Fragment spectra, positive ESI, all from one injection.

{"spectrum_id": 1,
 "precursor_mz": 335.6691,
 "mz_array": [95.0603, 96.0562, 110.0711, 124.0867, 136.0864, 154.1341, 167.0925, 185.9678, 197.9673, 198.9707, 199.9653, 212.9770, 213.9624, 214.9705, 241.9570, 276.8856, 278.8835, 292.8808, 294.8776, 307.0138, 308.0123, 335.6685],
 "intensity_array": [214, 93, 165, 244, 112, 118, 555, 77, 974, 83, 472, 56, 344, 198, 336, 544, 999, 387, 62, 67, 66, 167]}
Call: Likely inorganic or metal-containing ion. Confidence 0.80. RT = 165 s

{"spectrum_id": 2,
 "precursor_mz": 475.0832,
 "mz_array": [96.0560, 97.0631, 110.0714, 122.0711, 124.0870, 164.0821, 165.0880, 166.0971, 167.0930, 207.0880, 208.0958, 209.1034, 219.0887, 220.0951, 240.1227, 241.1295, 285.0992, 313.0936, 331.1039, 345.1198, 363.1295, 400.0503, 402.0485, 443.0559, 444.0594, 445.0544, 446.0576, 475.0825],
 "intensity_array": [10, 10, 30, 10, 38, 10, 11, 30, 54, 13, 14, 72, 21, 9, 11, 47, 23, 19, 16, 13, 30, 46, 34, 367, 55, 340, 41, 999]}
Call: Mass differences fit CH4O to 443.0559, C2H5NO2 to 400.0503. Low-mass fragments fit 166.0971 C8H12N3O+, 124.0870 C6H10N3+. RT = 168 s

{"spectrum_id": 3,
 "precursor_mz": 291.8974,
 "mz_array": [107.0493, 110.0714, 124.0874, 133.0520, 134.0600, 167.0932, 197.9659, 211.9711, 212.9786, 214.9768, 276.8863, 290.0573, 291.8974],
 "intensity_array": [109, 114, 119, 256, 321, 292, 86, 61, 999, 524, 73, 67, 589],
 "ann": ["C7H7O+", "", "", "", "C8H8NO+", "", "", "C8H7BrNO+ (loss of HBr)", "C8H8BrNO+•", "", "", "", "C8H8Br2NO+ (precursor)"]}
Call: Tentative composition C8H8Br2NO+. Confidence 0.76. RT = 170 s

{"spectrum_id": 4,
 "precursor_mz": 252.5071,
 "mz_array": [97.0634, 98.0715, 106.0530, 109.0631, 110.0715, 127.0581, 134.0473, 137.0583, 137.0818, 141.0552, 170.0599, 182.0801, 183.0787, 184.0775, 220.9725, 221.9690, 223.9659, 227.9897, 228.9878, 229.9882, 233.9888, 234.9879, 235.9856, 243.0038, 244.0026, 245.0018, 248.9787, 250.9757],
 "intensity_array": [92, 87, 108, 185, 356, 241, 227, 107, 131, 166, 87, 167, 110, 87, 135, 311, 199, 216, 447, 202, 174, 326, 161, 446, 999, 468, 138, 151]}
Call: No annotation. RT = 169 s

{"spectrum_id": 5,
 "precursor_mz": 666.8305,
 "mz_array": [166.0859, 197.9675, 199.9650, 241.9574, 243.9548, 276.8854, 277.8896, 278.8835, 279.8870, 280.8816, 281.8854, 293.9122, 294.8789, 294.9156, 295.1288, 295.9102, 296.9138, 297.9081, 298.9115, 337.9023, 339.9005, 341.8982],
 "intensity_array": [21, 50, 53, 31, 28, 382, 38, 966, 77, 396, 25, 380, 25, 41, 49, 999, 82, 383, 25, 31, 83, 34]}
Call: Likely inorganic or metal-containing ion. Confidence 0.80. RT = 127 s

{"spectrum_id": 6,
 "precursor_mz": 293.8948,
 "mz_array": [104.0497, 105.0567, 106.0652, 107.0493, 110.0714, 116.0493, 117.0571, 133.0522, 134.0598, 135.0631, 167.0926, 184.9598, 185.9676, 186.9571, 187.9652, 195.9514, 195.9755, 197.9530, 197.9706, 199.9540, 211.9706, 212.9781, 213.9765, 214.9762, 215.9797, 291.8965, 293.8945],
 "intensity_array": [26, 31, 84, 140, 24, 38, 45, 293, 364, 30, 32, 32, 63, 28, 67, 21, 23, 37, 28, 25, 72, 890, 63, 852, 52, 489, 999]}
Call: Likely inorganic or metal-containing ion. Confidence 0.80. RT = 174 s

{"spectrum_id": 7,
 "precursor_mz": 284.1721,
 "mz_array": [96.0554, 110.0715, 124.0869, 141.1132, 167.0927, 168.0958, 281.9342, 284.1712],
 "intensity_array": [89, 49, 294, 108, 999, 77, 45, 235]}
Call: Tentative formulas, best first: C12H22N5O3+, score 0.73. Top candidate: [M+H]+ of C12H21N5O3. If C12H22N5O3+: peaks explained: 141.1132 C6H13N4+, 124.0869 C6H10N3+, 110.0715 C5H8N3+, 96.0554 C4H6N3+. RT = 129 s

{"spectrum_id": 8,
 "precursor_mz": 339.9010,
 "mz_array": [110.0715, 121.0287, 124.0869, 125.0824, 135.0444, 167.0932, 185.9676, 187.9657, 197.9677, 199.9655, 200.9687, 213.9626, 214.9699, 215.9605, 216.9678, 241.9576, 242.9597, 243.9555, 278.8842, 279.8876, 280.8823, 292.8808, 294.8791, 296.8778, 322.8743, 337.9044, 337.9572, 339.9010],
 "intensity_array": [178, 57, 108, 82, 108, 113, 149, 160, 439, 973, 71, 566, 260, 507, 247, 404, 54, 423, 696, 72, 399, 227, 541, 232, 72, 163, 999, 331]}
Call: Likely inorganic or metal-containing ion. Confidence 0.80. RT = 164 s

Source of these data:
Species: Suberea (sponge)
Study design: Marine sponges of many genera from several tropical locations were profiled by LC-MS/MS to study bromotyrosine alkaloids and their link to the microbiome. The design is observational, comparing sponge genera, with technical replicate injections per specimen.
Sample: extract: dichloromethane-methanol (1:1); method: C18 reversed phase, positive ESI, Bruker ImpactII Qq-TOF; material: frozen sponge tissue; setting: Solomon Islands
Data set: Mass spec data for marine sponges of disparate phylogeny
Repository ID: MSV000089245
